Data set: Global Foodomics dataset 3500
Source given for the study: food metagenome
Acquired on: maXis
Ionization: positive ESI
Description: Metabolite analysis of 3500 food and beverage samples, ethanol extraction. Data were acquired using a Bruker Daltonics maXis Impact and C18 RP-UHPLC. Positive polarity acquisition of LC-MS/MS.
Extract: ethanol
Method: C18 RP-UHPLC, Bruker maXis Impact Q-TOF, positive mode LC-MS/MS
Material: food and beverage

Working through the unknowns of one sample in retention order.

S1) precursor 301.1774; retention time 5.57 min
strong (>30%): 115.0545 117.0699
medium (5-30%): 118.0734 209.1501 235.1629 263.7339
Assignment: Tentative composition C19H25O3+. This scan alone may not settle the call.
Peak assignments: m/z 115.0545 C9H7+; m/z 117.0699 C9H9+
Ranked candidates for C19H24O3 [M+H]+: 19% Sageone, CC(C)c1cc2c(c(O)c1O)C1=C(CC2)C(C)(C)CCC1=O; 3% CC1CCCC2(C)C1=C(O)C(=O)c1cc(C(C)C)c(O)cc12; 3% Miltipolone, Cc1cc2c(cc(=O)c1O)C13CCCC(C)(C)C1CC2OC3; 75% other

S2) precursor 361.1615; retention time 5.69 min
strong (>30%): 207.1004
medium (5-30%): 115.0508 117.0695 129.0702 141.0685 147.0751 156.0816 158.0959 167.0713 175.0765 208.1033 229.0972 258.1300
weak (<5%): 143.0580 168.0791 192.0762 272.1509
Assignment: Low-mass fragments fit 158.0959 C11H12N+, 147.0751 C5H11N2O3+, 129.0702 C10H9+, 117.0695 C9H9+. Formula: undetermined. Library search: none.

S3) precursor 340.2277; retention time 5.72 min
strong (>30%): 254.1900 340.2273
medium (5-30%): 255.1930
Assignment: Formula candidates: C22H30NO2+, score 0.67. Top candidate: [M+H]+ of C22H29NO2. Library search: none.

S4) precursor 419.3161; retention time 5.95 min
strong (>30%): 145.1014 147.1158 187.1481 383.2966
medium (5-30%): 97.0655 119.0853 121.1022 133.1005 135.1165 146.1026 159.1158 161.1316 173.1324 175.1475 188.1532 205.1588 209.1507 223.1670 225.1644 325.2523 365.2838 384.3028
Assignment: Tentative composition C26H43O4+.
Peak assignments: m/z 97.0655 C6H9O+; m/z 119.0853 C9H11+; m/z 133.1005 C10H13+; m/z 135.1165 C10H15+; m/z 145.1014 C11H13+; m/z 147.1158 C11H15+; m/z 159.1158 C12H15+; m/z 161.1316 C12H17+; m/z 173.1324 C13H17+; m/z 175.1475 C13H19+; m/z 187.1481 C14H19+; m/z 205.1588 C14H21O+; m/z 225.1644 C17H21+; m/z 325.2523 C23H33O+ (C3H10O3 lost); m/z 365.2838 C26H37O+ (3 H2O lost)
Ranked candidates for C26H42O4 [M+H]+: 38% CC=C1C(O)C2C(CCC3(C)C(C(C)CCC(=O)O)CCC23)C2(C)CCC(O)CC12; 12% CC(=O)CCC(C)C1CCC2C3C(C)CC4CC(O)CCC4(C)C3CC(=O)OC12C; 6% CC(=O)CCC(C)C1CCC2C3C(CCC12C)C1(C)CCC(C)(O)CC1=CC3(O)O; 5% CC(=O)C1CC(O)CC2CCC3C4CCC(C(C)CCC(=O)O)C4(C)CCC3C21C; 39% other

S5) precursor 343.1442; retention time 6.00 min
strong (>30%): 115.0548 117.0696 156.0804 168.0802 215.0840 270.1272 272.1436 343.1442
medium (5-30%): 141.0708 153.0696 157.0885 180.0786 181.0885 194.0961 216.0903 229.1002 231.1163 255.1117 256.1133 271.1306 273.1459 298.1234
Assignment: Tentative composition C22H19N2O2+.
Peak assignments: m/z 115.0548 C9H7+; m/z 117.0696 C9H9+; m/z 153.0696 C12H9+; m/z 156.0804 C11H10N+; m/z 157.0885 C11H11N+•; m/z 168.0802 C12H10N+; m/z 181.0885 C13H11N+•; m/z 194.0961 C14H12N+; m/z 215.0840 C17H11+; m/z 216.0903 C12H12N2O2+•; m/z 229.1002 C18H13+; m/z 231.1163 C18H15+; m/z 255.1117 C15H15N2O2+ (C7H4 lost); m/z 270.1272 C20H16N+ (C2H3NO2 lost); m/z 272.1436 C20H18N+ (C2HNO2 lost); m/z 298.1234 C21H16NO+ (CH3NO lost); m/z 343.1442 precursor
Ranked candidates for C22H18N2O2 [M+H]+: 34% Cn1c2c(c3ccccc31)C1C(=O)NC(=O)C1C1Cc3ccccc3C21; 6% O=C1NC(=O)C2C1c1c([nH]c3ccccc13)C1CCc3ccccc3C12; 60% other

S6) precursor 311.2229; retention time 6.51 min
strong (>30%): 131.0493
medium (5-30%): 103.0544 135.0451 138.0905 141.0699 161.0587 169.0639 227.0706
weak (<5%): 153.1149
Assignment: Low-mass fragments fit 103.0544 C8H7+. Formula: undetermined. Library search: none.

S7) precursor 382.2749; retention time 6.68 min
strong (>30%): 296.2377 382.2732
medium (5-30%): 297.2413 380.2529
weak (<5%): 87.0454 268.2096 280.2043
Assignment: Formula candidates: C25H36NO2+, score 0.27. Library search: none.

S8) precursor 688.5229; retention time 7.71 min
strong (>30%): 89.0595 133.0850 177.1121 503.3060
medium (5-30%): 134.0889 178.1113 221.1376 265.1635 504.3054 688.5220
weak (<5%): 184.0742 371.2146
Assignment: C34H74NO12+; most likely C34H70O12 as [M+NH4]+. No structure assigned.
Peak assignments: m/z 89.0595 C4H9O2+; m/z 133.0850 C6H13O3+; m/z 177.1121 C8H17O4+; m/z 184.0742 C12H10NO+; m/z 221.1376 C10H21O5+; m/z 265.1635 C12H25O6+; m/z 503.3060 C22H47O12+; m/z 688.5220 precursor
Ranked candidates for C34H70O12 [M+NH4]+: 36% CCCCCCCCCCCCOCCOCCOCCOCCOCCOCCOCCOCCOCCOCCOCCO; 4% CCCCCCCCCCC(C)OCCOCCOCCOCCOCCOCCOCCOCCOCCOCCOCCO (in silico); 60% other

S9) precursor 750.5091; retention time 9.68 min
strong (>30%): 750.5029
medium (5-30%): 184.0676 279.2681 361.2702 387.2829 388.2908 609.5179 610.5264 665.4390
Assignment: Tentative composition C42H73NO8P+. This scan alone may not settle the call.
Peak assignments: m/z 279.2681 C19H35O+; m/z 665.4390 C37H64NO7P+•; m/z 750.5029 precursor

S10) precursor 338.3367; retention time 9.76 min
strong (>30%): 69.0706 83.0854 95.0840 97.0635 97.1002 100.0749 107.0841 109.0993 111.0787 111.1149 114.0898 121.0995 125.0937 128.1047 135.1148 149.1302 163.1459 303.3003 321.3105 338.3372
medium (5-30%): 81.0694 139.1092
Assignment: Neutral losses: NH3 to 321.3105, H2O + NH3 to 303.3003. Low-mass fragments fit 97.1002 C7H13+, 83.0854 C6H11+, 81.0694 C6H9+, 69.0706 C5H9+. Formula: undetermined. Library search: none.

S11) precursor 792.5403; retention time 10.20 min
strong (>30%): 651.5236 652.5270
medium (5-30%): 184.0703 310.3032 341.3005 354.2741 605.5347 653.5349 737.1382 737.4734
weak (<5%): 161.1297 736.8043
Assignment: Tentative composition C41H79NO11P+.
